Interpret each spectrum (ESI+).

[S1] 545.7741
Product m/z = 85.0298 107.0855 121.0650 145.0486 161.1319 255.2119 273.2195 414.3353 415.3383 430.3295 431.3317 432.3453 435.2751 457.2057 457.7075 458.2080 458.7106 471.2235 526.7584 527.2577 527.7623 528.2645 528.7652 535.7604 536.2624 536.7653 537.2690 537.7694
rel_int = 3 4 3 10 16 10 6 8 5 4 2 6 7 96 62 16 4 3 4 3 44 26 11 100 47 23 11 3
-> Neutral losses: H2O to 527.7623. By mass alone: 161.1319 C12H17+. It comes off at 4.1 min.

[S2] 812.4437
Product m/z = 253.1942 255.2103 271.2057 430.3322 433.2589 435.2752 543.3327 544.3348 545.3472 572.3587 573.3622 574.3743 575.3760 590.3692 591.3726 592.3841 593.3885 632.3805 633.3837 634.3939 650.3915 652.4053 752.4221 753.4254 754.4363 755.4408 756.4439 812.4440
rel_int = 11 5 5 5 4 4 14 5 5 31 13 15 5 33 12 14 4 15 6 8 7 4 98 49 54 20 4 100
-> Neutral losses: C2H4O2 to 752.4221, C6H12O6 to 632.3805. It comes off at 4.0 min.

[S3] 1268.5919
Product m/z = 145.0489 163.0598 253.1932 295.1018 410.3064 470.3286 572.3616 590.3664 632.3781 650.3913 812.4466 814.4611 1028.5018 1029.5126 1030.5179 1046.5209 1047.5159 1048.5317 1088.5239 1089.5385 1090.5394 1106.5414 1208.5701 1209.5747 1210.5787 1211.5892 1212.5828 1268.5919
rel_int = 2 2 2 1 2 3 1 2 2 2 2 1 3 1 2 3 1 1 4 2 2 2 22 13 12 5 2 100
ion = [C6H9O4+] [C6H11O5+] - [C11H19O9+] [C27H40NO2+] [C29H44NO4+] - - - - - - [C50H78NO21+] [C47H81O24+] [C50H80NO21+] - [C47H83O25+] - [C52H82NO23+ (C6H12O6 lost)] - [C52H84NO23+ (C6H10O6 lost)] - [C56H90NO27+ (C2H4O2 lost)] [C56H91NO27+•] [C56H92NO27+ (C2H2O2 lost)] [C56H93NO27+•] - [C58H94NO29+ precursor]
-> Ion C58H94NO29+, likely [M+H]+ of C58H93NO29; structure open. It comes off at 4.0 min.

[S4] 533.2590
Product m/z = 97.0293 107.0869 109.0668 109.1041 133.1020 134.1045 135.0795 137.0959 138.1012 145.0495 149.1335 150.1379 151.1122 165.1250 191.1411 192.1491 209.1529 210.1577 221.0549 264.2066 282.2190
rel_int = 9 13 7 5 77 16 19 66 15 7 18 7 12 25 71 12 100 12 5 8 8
ion = [C5H5O2+] - - - [C10H13+] - [C9H11O+] [C9H13O+] - [C6H9O4+] - - [C10H15O+] - - - [C13H21O2+] - - - -
-> Composition C25H41O12+; not identified further. Class: Fatty Acyls. A better scan would help confirm this. It comes off at 3.7 min.

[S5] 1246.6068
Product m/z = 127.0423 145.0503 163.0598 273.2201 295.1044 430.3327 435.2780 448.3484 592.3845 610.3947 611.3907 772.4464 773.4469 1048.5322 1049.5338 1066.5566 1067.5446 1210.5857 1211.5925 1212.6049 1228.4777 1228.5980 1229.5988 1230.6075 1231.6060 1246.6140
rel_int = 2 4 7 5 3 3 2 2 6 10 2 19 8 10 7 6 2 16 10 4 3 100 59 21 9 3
ion = - [C6H9O4+] [C6H11O5+] [C19H29O+] - - - - - - - [C39H66NO14+] - - - [C54H84NO20+ (C2H12O9 lost)] - [C56H92NO27+ (2 H2O lost)] - - - [C56H94NO28+ (H2O lost)] [C56H95NO28+•] - - [C56H96NO29+ precursor]
-> Tentative composition C56H96NO29+. Another ion of the same compound would help confirm this. It comes off at 3.8 min.

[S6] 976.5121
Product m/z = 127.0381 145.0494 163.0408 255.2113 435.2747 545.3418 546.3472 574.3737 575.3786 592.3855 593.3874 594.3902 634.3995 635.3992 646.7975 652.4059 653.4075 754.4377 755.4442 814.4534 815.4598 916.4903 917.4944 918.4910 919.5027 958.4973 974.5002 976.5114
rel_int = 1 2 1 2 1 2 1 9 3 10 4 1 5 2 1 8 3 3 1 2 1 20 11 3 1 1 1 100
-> Neutral losses: C2H4O2 to 916.4903, C12H20O10 to 652.4059. It comes off at 4.0 min.

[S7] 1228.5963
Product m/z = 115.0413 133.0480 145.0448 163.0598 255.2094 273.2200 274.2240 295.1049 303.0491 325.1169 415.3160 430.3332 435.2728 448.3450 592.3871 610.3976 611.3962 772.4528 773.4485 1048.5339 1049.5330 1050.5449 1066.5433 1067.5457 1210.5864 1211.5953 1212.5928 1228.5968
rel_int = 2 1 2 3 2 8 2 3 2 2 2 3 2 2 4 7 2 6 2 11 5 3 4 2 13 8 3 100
ion = [C8H5N+•] - - [C6H11O5+] [C19H27+] [C19H29O+] - [C14H17NO6+•] [C15H11O7+] [C15H19NO7+•] - [C27H44NO3+] [C25H39O6+] - - - - - - [C50H82NO22+ (C6H12O6 lost)] - [C50H84NO22+ (C6H10O6 lost)] [C50H84NO23+ (C6H10O5 lost)] - [C56H92NO27+ (H2O lost)] [C56H93NO27+•] - [C56H94NO28+ precursor]
-> Ion C56H94NO28+, likely [M+H]+ of C56H93NO28; structure open. Class: Steroids and steroid derivatives. It comes off at 3.6 min.
Candidates for C56H93NO28 [M+H]+, with the chance of each: CC1C2NCC(COC3OC(CO)C(O)C(O)C3O)CC2(O)OC2CC3C4CCC5CC(OC6OC(CO)C(OC7OC(CO)C(O)C(OC8OCC(O)C(O)C8O)C7OC7OC(CO)C(O)C(O)C7O)C(O)C6O)CCC5(C)C4CCC3(C)C21 (7%) | CC1C2C(CC3C4CCC5CC(OC6OC(CO)C(OC7OC(CO)C(O)C(OC8OCC(O)C(O)C8O)C7OC7OC(CO)C(O)C(O)C7O)C(O)C6O)CCC5(C)C4CCC32C)OC12NCC(COC1OC(CO)C(O)C(O)C1O)CC2O (in silico) (3%) | other (90%)

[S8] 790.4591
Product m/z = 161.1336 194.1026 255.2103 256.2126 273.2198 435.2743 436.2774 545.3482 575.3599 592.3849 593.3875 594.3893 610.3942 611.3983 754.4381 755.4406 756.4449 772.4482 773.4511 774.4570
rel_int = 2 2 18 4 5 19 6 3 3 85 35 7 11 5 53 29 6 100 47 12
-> Neutral losses: H2O to 772.4482, 2 H2O to 754.4381, C6H12O6 to 610.3942. It comes off at 3.8 min.

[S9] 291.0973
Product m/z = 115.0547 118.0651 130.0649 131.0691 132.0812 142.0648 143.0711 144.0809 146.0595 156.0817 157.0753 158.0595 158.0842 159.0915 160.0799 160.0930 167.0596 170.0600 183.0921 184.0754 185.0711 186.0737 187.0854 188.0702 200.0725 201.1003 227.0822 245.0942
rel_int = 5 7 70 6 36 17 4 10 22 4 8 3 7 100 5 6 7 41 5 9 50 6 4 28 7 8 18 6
ion = [C9H7+ (C5H8N2O5 lost)] [C8H8N+ (C6H7NO5 lost)] [C9H8N+ (C5H7NO5 lost)] - [C9H10N+ (C5H5NO5 lost)] [C10H8N+ (C4H7NO5 lost)] - [C10H10N+ (C4H5NO5 lost)] [C9H8NO+ (C5H7NO4 lost)] - [C10H9N2+ (C4H6O5 lost)] - - [C10H11N2+ (C4H4O5 lost)] - - [C11H7N2+ (C3H8O5 lost)] [C11H8NO+ (C3H7NO4 lost)] [C12H11N2+ (C2H4O5 lost)] [C12H10NO+ (C2H5NO4 lost)] [C11H9N2O+ (C3H6O4 lost)] - [C11H11N2O+ (C3H4O4 lost)] [C11H10NO2+ (C3H5NO3 lost)] - - [C13H11N2O2+ (CH2O2 + H2O lost)] -
-> [M+H]+ of C14H14N2O5; best candidate, uncertain: Malonyltryptophan, O=C(O)CC(=O)NC(Cc1c[nH]c2ccccc12)C(=O)O. Class: Carboxylic acids and derivatives. It comes off at 3.5 min.
Candidates for C14H14N2O5 [M+H]+, with the chance of each: Malonyltryptophan, O=C(O)CC(=O)NC(Cc1c[nH]c2ccccc12)C(=O)O (66%) | other (34%)

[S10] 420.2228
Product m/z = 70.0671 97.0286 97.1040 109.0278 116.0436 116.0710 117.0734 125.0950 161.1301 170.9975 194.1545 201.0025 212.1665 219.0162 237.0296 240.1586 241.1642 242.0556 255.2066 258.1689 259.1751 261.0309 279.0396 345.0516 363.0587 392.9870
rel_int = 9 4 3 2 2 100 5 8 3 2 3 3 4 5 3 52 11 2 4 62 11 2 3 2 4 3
ion = - [C5H5O2+] - - - [C5H10NO2+] - [C8H13O+] - - - - - - - [C13H22NO3+ (C6H12O6 lost)] - - - [C13H24NO4+ (C6H10O5 lost)] - - - - - -
-> Ion C19H34NO9+, likely [M+H]+ of C19H33NO9; structure open. Class: Fatty Acyls. It comes off at 3.6 min.

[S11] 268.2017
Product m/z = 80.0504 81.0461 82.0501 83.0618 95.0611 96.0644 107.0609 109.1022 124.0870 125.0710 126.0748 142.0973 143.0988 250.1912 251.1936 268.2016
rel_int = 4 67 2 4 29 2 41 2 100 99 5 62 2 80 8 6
ion = - - - - [C5H7N2+ (C9H19NO2 lost)] - [C6H7N2+ (C8H19NO2 lost)] - [C6H10N3+ (C8H16O2 lost)] [C6H9N2O+ (C8H17NO lost)] - [C6H12N3O+ (C8H14O lost)] - [C14H24N3O+ (H2O lost)] - [C14H26N3O2+ precursor]
-> [M+H]+ of C14H25N3O2; best candidate, uncertain: CCCCCCCC(=O)NC(CO)Cc1cnc[nH]1. Class: Fatty Acyls. It comes off at 3.8 min.
Candidates for C14H25N3O2 [M+H]+, with the chance of each: CCCCCCCC(=O)NC(CO)Cc1cnc[nH]1 (64%) | other (36%)

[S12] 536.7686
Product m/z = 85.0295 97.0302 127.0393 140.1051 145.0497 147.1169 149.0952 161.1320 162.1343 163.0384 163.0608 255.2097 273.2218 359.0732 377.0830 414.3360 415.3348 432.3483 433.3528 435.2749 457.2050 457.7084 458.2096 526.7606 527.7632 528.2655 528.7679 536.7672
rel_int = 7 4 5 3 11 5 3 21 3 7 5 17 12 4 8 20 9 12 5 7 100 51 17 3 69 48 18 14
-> By mass alone: 161.1320 C12H17+, 127.0393 C6H7O3+. It comes off at 4.1 min.

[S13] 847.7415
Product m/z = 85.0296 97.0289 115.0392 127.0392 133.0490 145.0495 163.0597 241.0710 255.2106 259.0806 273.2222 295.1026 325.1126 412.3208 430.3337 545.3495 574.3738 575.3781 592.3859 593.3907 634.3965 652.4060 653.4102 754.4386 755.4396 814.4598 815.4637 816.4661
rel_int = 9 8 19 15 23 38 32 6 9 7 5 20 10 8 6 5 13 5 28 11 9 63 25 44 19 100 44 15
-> By mass alone: 127.0392 C6H7O3+, 115.0392 C5H7O3+, 97.0289 C5H5O2+. It comes off at 4.0 min.

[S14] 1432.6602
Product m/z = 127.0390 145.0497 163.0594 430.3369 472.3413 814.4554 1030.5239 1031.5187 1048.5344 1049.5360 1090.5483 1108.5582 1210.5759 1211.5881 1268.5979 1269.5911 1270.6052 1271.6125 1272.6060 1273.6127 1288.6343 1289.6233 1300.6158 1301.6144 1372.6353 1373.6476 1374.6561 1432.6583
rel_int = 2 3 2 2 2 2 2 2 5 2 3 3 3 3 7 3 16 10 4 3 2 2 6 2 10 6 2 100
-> Neutral losses: C2H4O2 to 1372.6353, C5H8O4 to 1300.6158, C6H10O5 to 1270.6052, C12H20O10 to 1108.5582. By mass alone: 127.0390 C6H7O3+. It comes off at 4.0 min.

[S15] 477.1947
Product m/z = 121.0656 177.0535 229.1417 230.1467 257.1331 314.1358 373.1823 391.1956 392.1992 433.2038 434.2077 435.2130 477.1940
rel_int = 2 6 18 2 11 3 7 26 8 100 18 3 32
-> Tentative composition C24H30NO9+. The selected precursor is its M+1 isotope peak. It comes off at 3.9 min.

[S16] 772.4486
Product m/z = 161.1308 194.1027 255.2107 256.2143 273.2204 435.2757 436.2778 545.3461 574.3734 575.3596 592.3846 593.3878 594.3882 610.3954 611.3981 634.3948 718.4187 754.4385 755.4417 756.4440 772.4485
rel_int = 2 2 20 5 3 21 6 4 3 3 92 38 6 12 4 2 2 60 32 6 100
ion = - - [C19H27+] - - [C25H39O6+] - - - - [C33H54NO8+ (C6H12O6 lost)] - - [C33H56NO9+ (C6H10O5 lost)] - - - [C39H64NO13+ (H2O lost)] [C39H65NO13+•] - [C39H66NO14+ precursor]
-> Ion C39H66NO14+, likely [M+H]+ of C39H65NO14; structure open. Class: Steroids and steroid derivatives. It comes off at 3.6 min.

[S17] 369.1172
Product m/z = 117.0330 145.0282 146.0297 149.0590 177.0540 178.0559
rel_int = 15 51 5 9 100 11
ion = [C8H5O+] [C9H5O2+] - [C9H9O2+] [C10H9O3+ (C7H12O6 lost)] -
-> [M+H]+ of C17H20O9; best candidate, uncertain: 3-O-Feruloylquinic acid, COc1cc(C=CC(=O)OC2CC(O)(C(=O)O)CC(O)C2O)ccc1O. Class: Organooxygen compounds. It comes off at 3.4 min.
Candidates for C17H20O9 [M+H]+, with the chance of each: 3-O-Feruloylquinic acid, COc1cc(C=CC(=O)OC2CC(O)(C(=O)O)CC(O)C2O)ccc1O (68%) | COc1ccc(C=CC(=O)OC2CC(O)(C(=O)O)CC(O)C2O)cc1O (8%) | 4-Feruloylquinic acid, COc1cc(C=CC(=O)OC2C(O)CC(O)(C(=O)O)CC2O)ccc1O (4%) | other (20%)

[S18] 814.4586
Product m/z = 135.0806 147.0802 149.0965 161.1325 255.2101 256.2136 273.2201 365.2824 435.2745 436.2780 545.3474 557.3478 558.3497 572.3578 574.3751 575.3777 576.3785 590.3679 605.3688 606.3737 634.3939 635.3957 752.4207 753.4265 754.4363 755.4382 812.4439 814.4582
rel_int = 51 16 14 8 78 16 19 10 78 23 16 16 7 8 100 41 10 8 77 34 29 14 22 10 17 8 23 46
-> Neutral losses: C2H4O2 to 754.4363, C6H12O6 to 634.3939. By mass alone: 161.1325 C12H17+, 149.0965 C10H13O+, 135.0806 C9H11O+. It comes off at 3.9 min.

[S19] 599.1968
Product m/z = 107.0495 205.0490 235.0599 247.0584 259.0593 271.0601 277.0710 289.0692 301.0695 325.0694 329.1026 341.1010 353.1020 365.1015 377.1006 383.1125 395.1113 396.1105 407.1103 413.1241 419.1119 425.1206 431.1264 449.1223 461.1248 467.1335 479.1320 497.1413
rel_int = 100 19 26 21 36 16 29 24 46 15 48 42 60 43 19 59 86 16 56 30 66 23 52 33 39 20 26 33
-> Likely Phloretin + C-Hex, C-Hex, O=C(CCc1ccc(O)cc1)c1c(O)c(C2OC(CO)C(O)C(O)C2O)c(O)c(C2OC(CO)C(O)C(O)C2O)c1O (C27H34O15, [M+H]+). It comes off at 3.8 min.

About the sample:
Organism or sample type: Solanum lycopersicum
Instrument: maXis
Preparation in this study: Ethanol-water (19:1) extraction of frozen solid tomato; C18 reverse-phase UHPLC on Bruker maXis Impact, positive ESI, MS and MS/MS.
Organic: yes
Strain: cherry tomato
Extract: ethanol-water (19:1)
Method: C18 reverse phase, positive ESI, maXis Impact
Time: day 5
Material: tomato fruit
Setting: Grocery Store
Treatment: fresh
Data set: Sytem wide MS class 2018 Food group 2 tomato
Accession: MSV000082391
